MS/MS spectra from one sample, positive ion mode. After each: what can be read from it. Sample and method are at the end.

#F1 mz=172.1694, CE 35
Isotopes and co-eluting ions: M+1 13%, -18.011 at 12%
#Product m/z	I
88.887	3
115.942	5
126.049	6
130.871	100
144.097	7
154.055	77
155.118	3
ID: Best ion formula, uncertain: C10H22NO+. Some main peaks are unassigned, so the spectrum may be mixed. Eluted at 309 s.

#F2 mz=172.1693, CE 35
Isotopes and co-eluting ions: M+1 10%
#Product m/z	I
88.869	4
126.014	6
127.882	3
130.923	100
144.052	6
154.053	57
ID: Best ion formula, uncertain: C10H22NO+. Some main peaks are unassigned, so the spectrum may be mixed. Eluted at 313 s.

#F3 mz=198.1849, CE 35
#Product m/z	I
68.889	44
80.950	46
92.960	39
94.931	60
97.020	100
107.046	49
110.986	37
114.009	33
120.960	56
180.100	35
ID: Best ion formula, uncertain: C12H24NO+. Some main peaks are unassigned, so the spectrum may be mixed. Eluted at 335 s.

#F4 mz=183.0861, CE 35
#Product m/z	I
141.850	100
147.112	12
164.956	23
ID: Best ion formula, uncertain: C6H15O6+. Some main peaks are unassigned, so the spectrum may be mixed. Eluted at 340 s.

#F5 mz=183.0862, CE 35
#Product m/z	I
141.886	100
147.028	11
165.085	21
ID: Best ion formula, uncertain: C6H15O6+. Some main peaks are unassigned, so the spectrum may be mixed. Eluted at 348 s.

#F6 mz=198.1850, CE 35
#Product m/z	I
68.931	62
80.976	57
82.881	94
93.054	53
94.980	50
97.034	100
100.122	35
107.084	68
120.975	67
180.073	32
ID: Best ion formula, uncertain: C12H24NO+. Some main peaks are unassigned, so the spectrum may be mixed. Eluted at 348 s.

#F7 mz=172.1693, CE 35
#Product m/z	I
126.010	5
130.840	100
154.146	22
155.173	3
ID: Best ion formula, uncertain: C10H22NO+. Some main peaks are unassigned, so the spectrum may be mixed. Eluted at 351 s.

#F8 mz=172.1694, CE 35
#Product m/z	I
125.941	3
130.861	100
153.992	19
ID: Best ion formula, uncertain: C10H22NO+. A better scan would help confirm this. Some main peaks are unassigned, so the spectrum may be mixed. Eluted at 355 s.

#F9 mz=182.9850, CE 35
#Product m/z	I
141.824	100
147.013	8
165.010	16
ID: Reads as inorganic or metal-containing ion. (p = 0.80) The spectrum may be mixed. Eluted at 363 s.

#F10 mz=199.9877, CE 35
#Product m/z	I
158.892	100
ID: Reads as inorganic or metal-containing ion. (p = 0.65). Eluted at 374 s.

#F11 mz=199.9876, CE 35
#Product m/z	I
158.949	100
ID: Reads as inorganic or metal-containing ion. (p = 0.65). Eluted at 377 s.

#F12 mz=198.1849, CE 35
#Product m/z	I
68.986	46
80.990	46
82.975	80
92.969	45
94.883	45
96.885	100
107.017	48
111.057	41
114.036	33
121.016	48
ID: Best ion formula, uncertain: C12H24NO+. Some main peaks are unassigned, so the spectrum may be mixed. Eluted at 378 s.

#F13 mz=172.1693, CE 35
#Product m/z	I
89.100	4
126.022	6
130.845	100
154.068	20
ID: Best ion formula, uncertain: C10H22NO+. Some main peaks are unassigned, so the spectrum may be mixed. Eluted at 381 s.

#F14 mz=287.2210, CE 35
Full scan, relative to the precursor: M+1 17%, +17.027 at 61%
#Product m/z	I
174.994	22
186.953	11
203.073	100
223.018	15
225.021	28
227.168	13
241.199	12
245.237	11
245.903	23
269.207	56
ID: Best ion formula, uncertain: C16H31O4+. Some main peaks are unassigned, so the spectrum may be mixed. Eluted at 381 s.

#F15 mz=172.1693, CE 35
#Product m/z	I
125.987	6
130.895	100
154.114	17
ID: Best ion formula, uncertain: C10H22NO+. Some main peaks are unassigned, so the spectrum may be mixed. Eluted at 385 s.

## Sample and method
Listed for the study as a whole: Petroselinum crispum, blank sample
Mass spectrometer: LTQ-FT (Thermo Fisher Scientific)
Sample: organism: Petroselinum crispum; tissue: shoot; cultivar: Paramount
Data set: LC-MS analysis of parsley
